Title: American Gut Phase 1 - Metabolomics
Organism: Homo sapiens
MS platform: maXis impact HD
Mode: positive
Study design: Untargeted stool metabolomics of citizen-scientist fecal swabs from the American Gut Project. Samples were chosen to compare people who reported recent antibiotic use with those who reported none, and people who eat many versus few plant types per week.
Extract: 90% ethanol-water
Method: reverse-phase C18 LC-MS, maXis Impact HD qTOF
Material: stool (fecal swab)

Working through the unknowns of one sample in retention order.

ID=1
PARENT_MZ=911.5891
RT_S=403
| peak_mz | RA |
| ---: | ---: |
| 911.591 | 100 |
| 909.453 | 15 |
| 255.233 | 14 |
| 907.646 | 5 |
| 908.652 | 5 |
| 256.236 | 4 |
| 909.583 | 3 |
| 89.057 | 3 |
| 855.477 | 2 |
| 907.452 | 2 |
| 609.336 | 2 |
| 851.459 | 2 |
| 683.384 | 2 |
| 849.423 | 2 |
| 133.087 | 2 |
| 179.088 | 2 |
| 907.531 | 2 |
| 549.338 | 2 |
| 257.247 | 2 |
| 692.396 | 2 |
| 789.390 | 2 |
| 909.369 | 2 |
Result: Tentative composition C44H88NaO17+. Another ion of the same compound would help confirm this.

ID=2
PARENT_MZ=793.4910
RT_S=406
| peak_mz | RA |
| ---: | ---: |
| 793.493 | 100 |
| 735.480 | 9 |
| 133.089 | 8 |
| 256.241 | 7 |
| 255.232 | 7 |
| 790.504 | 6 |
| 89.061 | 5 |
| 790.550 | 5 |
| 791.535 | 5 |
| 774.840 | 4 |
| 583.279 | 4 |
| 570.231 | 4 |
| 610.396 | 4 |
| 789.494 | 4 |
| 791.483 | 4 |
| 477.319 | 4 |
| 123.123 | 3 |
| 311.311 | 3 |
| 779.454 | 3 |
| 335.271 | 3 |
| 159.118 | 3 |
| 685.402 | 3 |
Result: Tentative composition C38H74NaO15+. Another ion of the same compound would help confirm this.

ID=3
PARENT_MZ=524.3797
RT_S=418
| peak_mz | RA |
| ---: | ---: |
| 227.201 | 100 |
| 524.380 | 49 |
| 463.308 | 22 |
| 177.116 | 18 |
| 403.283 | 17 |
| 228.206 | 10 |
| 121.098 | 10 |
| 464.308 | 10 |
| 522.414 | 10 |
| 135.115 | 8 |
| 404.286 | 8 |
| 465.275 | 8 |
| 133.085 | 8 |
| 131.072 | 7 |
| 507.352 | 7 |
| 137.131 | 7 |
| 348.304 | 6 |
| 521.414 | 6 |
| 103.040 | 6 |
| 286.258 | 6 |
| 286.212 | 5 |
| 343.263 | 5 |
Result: Tentative composition C26H54NO9+.
Fragment ions: 103.040 = C4H7O3+; 177.116 = C11H15NO+•; 227.201 = C14H27O2+; 507.352 = C26H51O9+ (NH3 lost); 524.380 = C26H54NO9+ precursor

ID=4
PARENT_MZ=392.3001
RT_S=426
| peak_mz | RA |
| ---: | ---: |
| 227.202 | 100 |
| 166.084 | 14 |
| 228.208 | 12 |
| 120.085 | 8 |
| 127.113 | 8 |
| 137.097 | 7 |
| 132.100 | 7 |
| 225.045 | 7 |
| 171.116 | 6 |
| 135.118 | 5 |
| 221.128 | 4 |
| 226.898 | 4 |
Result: Ranked ion formulas (unconfirmed): C20H42NO6+ (score 0.58, explains 68%). Top candidate: [M+NH4]+ of C20H38O6. Under C20H42NO6+: peaks explained: 227.202 C14H27O2+, 137.097 C9H13O+, 135.118 C10H15+, 127.113 C8H15O+.

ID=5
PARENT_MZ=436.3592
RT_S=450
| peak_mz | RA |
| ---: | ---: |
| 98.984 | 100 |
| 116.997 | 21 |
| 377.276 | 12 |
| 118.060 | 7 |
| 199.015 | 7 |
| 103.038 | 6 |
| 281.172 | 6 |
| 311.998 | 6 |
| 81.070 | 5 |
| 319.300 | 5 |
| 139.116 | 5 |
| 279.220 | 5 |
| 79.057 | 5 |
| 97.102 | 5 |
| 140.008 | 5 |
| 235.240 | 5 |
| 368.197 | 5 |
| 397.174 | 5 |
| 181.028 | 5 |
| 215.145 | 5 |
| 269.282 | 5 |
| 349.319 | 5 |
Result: Small ions: 103.038 C4H7O3+, 81.070 C6H9+.

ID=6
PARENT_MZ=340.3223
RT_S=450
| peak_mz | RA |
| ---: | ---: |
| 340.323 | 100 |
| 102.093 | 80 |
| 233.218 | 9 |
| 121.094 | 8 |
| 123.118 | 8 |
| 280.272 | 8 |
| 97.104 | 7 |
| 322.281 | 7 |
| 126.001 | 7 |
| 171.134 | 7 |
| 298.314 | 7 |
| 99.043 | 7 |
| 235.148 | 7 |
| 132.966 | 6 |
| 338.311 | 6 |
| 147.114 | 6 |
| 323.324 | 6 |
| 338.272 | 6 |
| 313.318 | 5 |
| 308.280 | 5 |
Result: Tentative composition C21H42NO2+. A better scan would help confirm this.

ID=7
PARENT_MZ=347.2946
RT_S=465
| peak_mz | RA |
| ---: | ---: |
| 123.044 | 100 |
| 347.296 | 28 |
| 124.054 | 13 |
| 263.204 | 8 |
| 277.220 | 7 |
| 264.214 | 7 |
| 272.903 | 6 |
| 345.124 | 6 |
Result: Tentative composition C23H39O2+.
Possible structures for C23H38O2 [M+H]+ (probability): 4-[(Z)-heptadec-10-enyl]benzene-1,2-diol, CCCCCCC=CCCCCCCCCCc1ccc(O)c(O)c1: 20%; hexadecyl benzoate, CCCCCCCCCCCCCCCCOC(=O)c1ccccc1: 7%; something else: 73%
Fragment ions: 123.044 = C7H7O2+; 347.296 = C23H39O2+ precursor

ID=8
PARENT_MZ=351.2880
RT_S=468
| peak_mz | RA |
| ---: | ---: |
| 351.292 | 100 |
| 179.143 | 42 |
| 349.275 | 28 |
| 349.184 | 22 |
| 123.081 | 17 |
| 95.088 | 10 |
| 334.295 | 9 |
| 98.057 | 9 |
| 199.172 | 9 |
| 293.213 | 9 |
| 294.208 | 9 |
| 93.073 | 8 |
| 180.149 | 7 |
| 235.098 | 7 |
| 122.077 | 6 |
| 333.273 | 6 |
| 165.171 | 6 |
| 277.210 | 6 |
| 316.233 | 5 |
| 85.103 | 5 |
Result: The ion is C22H39O3+. A better scan would help confirm this.

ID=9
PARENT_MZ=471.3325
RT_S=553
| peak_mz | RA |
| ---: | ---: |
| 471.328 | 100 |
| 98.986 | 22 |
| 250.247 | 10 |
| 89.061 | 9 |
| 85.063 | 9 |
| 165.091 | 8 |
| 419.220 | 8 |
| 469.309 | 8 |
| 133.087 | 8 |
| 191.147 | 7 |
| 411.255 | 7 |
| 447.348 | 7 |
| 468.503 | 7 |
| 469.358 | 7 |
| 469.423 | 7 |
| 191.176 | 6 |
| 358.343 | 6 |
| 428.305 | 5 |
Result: Small ions: 133.087 C6H13O3+, 89.061 C4H9O2+.

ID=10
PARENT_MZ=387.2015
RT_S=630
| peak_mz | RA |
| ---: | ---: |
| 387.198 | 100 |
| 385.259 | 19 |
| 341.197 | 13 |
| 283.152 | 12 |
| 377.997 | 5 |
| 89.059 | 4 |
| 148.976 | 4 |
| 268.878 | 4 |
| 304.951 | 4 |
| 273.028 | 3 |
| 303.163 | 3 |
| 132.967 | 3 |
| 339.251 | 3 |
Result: Neutral losses: CH2O2 to 341.197. Small ions: 89.059 C4H9O2+.
